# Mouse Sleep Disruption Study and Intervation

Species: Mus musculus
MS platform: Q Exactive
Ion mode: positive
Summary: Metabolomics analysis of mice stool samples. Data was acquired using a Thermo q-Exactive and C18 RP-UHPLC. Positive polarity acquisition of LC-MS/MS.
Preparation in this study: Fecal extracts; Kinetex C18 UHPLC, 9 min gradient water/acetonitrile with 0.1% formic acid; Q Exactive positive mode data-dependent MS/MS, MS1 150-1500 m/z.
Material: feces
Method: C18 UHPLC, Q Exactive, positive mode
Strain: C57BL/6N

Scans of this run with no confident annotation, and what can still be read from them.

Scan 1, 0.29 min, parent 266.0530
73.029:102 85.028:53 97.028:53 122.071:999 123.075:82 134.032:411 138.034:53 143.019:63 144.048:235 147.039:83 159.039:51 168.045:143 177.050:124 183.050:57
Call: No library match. No formula scored well. By mass alone: 85.028 C4H5O2+, 73.029 C3H5O2+.

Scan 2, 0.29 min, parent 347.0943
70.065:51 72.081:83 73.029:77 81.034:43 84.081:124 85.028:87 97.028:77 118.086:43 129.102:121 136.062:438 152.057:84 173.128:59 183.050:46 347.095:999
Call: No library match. No formula scored well. By mass alone: 118.086 C5H12NO2+, 85.028 C4H5O2+, 84.081 C5H10N+, 73.029 C3H5O2+, 72.081 C4H10N+, 70.065 C4H8N+. Often a marker: 84.081 (lysine or pipecolate immonium); isomers are possible.

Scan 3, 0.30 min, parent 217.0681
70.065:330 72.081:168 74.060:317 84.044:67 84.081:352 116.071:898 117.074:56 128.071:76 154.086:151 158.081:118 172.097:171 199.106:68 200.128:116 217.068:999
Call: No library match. No formula scored well. By mass alone: 84.044 C4H6NO+, 74.060 C3H8NO+, 70.065 C4H8N+. Often a marker: 70.065 (proline immonium); isomers are possible.

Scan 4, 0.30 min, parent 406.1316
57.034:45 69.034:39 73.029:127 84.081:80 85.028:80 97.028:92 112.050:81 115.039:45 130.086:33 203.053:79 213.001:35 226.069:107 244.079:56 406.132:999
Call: Likely Gal.beta.1-4GlcNAc, CC(=O)NC1C(O)OC(CO)C(OC2OC(CO)C(O)C(O)C2O)C1O or a close isomer (C14H25NO11, [M+Na]+). Class: Organooxygen compounds.
Annotated peaks: 406.132 precursor; 244.079 C8H15NNaO6+ (C6H10O5 lost); 226.069 C8H13NNaO5+ (C6H12O6 lost); 213.001 C6H6NaO7+ (C8H19NO4 lost); 203.053 C6H12NaO6+; 130.086 C6H12NO2+; 115.039 C5H7O3+; 97.028 C5H5O2+; 85.028 C4H5O2+; 84.081 C5H10N+; 73.029 C3H5O2+; 69.034 C4H5O+; 57.034 C3H5O+

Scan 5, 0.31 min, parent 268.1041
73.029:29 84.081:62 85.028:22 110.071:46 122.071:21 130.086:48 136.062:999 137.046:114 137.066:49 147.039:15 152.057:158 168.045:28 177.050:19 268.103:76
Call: Tentatively Adenosine, Nc1ncnc2c1ncn2C1OC(CO)C(O)C1O (C10H13N5O4, [M+H]+). Class: Purine nucleosides.
Annotated peaks: 268.103 precursor; 152.057 C5H6N5O+ (C5H8O3 lost); 137.046 C5H5N4O+ (C5H9NO3 lost); 136.062 C5H6N5+ (C5H8O4 lost); 130.086 C6H12NO2+ (C4H2N4O2 lost); 110.071 C5H8N3+ (C5H6N2O4 lost); 84.081 C5H10N+ (C5H4N4O4 lost)
Ranked candidates for C10H13N5O4 [M+H]+: Adenosine, Nc1ncnc2c1ncn2C1OC(CO)C(O)C1O, p=66%; other, p=34%

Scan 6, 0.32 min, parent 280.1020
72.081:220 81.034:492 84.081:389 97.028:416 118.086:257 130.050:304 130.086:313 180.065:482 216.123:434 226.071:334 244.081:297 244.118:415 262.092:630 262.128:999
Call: C10H18NO8+; most likely C10H17NO8 as [M+H]+. No structure assigned. A better scan would help confirm this.
Annotated peaks: 262.092 C10H16NO7+ (H2O lost); 244.081 C10H14NO6+ (2 H2O lost); 226.071 C10H12NO5+ (3 H2O lost); 180.065 C9H10NO3+ (CH8O5 lost); 130.086 C6H12NO2+ (C4H6O6 lost); 130.050 C5H8NO3+ (C5H10O5 lost); 118.086 C5H12NO2+ (C5H6O6 lost); 97.028 C5H5O2+ (C5H13NO6 lost); 84.081 C5H10N+ (C5H8O8 lost); 81.034 C5H5O+ (C5H13NO7 lost); 72.081 C4H10N+
Ranked candidates for C10H17NO8 [M+H]+: O=C(O)CCC(NCC1(O)OCC(O)C1O)C(=O)O (in silico), p=6%; O=C(O)CCC(NCC(=O)C(O)C(O)CO)C(=O)O (in silico), p=3%; NC(CCC(=O)O)C(=O)OCC1OC(O)C(O)C1O, p=3%; other, p=88%

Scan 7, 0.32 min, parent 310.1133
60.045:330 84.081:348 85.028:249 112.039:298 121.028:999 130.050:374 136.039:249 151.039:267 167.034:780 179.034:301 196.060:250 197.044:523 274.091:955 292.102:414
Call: Tentatively N-acetylneuraminate, CC(=O)NC1C(O)CC(O)(C(=O)O)OC1C(O)C(O)CO (C11H19NO9, [M+H]+). Class: Organooxygen compounds.
Annotated peaks: 292.102 C11H18NO8+ (H2O lost); 274.091 C11H16NO7+ (2 H2O lost); 197.044 C9H9O5+ (C2H11NO4 lost); 196.060 C9H10NO4+ (C2H10O5 lost); 179.034 C9H7O4+ (C2H13NO5 lost); 167.034 C8H7O4+ (C3H13NO5 lost); 151.039 C8H7O3+ (C3H13NO6 lost); 136.039 C7H6NO2+ (C4H14O7 lost); 130.050 C5H8NO3+ (C6H12O6 lost); 121.028 C7H5O2+ (C4H15NO7 lost); 112.039 C5H6NO2+ (C6H14O7 lost); 85.028 C4H5O2+; 84.081 C5H10N+; 60.045 C2H6NO+
Ranked candidates for C11H19NO9 [M+H]+: N-acetylneuraminate, CC(=O)NC1C(O)CC(O)(C(=O)O)OC1C(O)C(O)CO, p=62%; Aceneuramic acid, CC(=O)NC(C(O)CC(=O)C(=O)O)C(O)C(O)C(O)CO, p=8%; CC(=O)NC(C(O)C(O)CO)C1OC(O)(C(=O)O)CC1O, p=4%; CC(=O)NC1C(O)CC2(OC1C(O)C(O)CO)OC2(O)O, p=3%; other, p=23%

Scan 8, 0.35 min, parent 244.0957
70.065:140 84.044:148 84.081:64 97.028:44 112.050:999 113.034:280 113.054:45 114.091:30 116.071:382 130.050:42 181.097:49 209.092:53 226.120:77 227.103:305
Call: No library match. No formula scored well. By mass alone: 116.071 C5H10NO2+, 84.081 C5H10N+, 84.044 C4H6NO+, 70.065 C4H8N+.

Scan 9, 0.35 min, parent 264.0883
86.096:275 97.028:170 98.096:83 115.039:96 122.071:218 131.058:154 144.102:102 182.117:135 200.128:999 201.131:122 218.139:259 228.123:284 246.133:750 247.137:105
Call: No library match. No formula scored well. By mass alone: 115.039 C5H7O3+, 98.096 C6H12N+, 86.096 C5H12N+. Often a marker: 86.096 (leucine or isoleucine immonium); isomers are possible.

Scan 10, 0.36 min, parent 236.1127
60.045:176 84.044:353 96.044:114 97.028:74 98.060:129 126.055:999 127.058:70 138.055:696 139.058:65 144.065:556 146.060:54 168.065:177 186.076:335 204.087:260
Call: Likely Methyl 2-acetamido-2-deoxy-glucopyranoside, COC1OC(CO)C(O)C(O)C1NC(C)=O or a close isomer (C9H17NO6, [M+H]+). Class: Organooxygen compounds.
Annotated peaks: 204.087 C8H14NO5+ (CH4O lost); 186.076 C8H12NO4+ (CH6O2 lost); 168.065 C8H10NO3+ (CH8O3 lost); 146.060 C9H8NO+ (H10O5 lost); 144.065 C6H10NO3+ (C3H8O3 lost); 138.055 C7H8NO2+ (C2H10O4 lost); 126.055 C6H8NO2+ (C3H10O4 lost); 98.060 C5H8NO+ (C4H10O5 lost); 97.028 C5H5O2+ (C4H13NO4 lost); 96.044 C5H6NO+ (C4H12O5 lost); 84.044 C4H6NO+ (C5H12O5 lost); 60.045 C2H6NO+ (C7H12O5 lost)
Ranked candidates for C9H17NO6 [M+H]+: Methyl 2-acetamido-2-deoxy-glucopyranoside, COC1OC(CO)C(O)C(O)C1NC(C)=O, p=30%; COC1OC(CO)C(O)C(NC(C)=O)C1O, p=4%; COC1OC(C(O)CO)C(O)C1NC(C)=O, p=3%; other, p=63%

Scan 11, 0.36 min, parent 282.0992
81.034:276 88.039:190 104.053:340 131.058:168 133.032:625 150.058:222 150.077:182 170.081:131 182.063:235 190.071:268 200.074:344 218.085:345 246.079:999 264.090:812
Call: C10H20NO6S+; most likely C10H19NO6S as [M+H]+. No structure assigned.
Annotated peaks: 264.090 C10H18NO5S+ (H2O lost); 246.079 C10H16NO4S+ (2 H2O lost); 218.085 C9H16NO3S+ (CH2O2 + H2O lost); 200.074 C9H14NO2S+ (CH6O4 lost); 190.071 C7H12NO5+ (C3H8OS lost); 182.063 C9H12NOS+ (CH8O5 lost); 170.081 C8H12NO3+ (C2H8O3S lost); 150.058 C5H12NO2S+ (C5H8O4 lost); 133.032 C5H9O2S+ (C5H11NO4 lost); 104.053 C4H10NS+ (C6H10O6 lost); 88.039 C3H6NO2+ (C7H14O4S lost); 81.034 C5H5O+
Ranked candidates for C10H19NO6S [M+H]+: CSCCC(NCC(=O)C(O)C(O)CO)C(=O)O, p=12%; other, p=88%

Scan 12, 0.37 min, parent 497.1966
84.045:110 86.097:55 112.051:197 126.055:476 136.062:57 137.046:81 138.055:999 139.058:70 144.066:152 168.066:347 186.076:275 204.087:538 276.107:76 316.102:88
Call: Likely (NAG)(NAM)-None, CC(=O)NC1C(OC2C(CO)OC(O)C(NC(C)=O)C2OC(C)C(=O)O)OC(CO)C(O)C1O or a close isomer (C19H32N2O13, [M+H]+). Class: Organooxygen compounds.
Annotated peaks: 316.102 C13H18NO8+ (C6H15NO5 lost); 276.107 C11H18NO7+; 204.087 C8H14NO5+; 186.076 C8H12NO4+; 168.066 C8H10NO3+; 144.066 C6H10NO3+; 138.055 C7H8NO2+; 126.055 C6H8NO2+; 86.097 C5H12N+; 84.045 C4H6NO+
Ranked candidates for C19H32N2O13 [M+H]+: (NAG)(NAM)-None, CC(=O)NC1C(OC2C(CO)OC(O)C(NC(C)=O)C2OC(C)C(=O)O)OC(CO)C(O)C1O, p=23%; beta-MurNAc-(1->4)-GlcpNAc, CC(=O)NC1C(O)OC(CO)C(OC2OC(CO)C(O)C(OC(C)C(=O)O)C2NC(C)=O)C1O, p=15%; other, p=62%

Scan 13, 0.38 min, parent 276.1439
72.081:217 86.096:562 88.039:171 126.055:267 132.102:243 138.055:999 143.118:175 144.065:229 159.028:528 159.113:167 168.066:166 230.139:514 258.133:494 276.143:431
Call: Ion formula probably C12H22NO6+. A better scan would help confirm this.
Annotated peaks: 276.143 precursor; 258.133 C12H20NO5+ (H2O lost); 230.139 C11H20NO4+ (CH2O2 lost); 159.028 C6H7O5+ (C6H15NO lost); 144.065 C6H10NO3+ (C6H12O3 lost); 138.055 C7H8NO2+ (C5H14O4 lost); 132.102 C6H14NO2+ (C6H8O4 lost); 126.055 C6H8NO2+ (C6H14O4 lost); 88.039 C3H6NO2+ (C9H16O4 lost); 86.096 C5H12N+ (C7H10O6 lost); 72.081 C4H10N+

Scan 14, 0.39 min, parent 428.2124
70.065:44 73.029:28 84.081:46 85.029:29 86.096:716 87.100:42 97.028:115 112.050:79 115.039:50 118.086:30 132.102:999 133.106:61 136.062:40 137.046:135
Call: Ion formula probably C17H34NO11+. This spectrum alone may not be enough to confirm it.
Annotated peaks: 115.039 C5H7O3+; 97.028 C5H5O2+

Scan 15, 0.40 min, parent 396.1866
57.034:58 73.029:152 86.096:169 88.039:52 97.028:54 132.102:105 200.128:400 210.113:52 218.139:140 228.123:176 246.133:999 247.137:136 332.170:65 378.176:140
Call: C16H30NO10+; most likely C16H29NO10 as [M+H]+. No structure assigned.
Annotated peaks: 378.176 C16H28NO9+ (H2O lost); 332.170 C15H26NO7+ (CH2O2 + H2O lost); 246.133 C11H20NO5+ (C5H10O5 lost); 228.123 C11H18NO4+ (C5H12O6 lost); 218.139 C10H20NO4+ (C6H10O6 lost); 210.113 C11H16NO3+ (C5H14O7 lost); 200.128 C10H18NO3+ (C6H12O7 lost); 132.102 C6H14NO2+; 97.028 C5H5O2+; 88.039 C3H6NO2+; 86.096 C5H12N+; 73.029 C3H5O2+; 57.034 C3H5O+
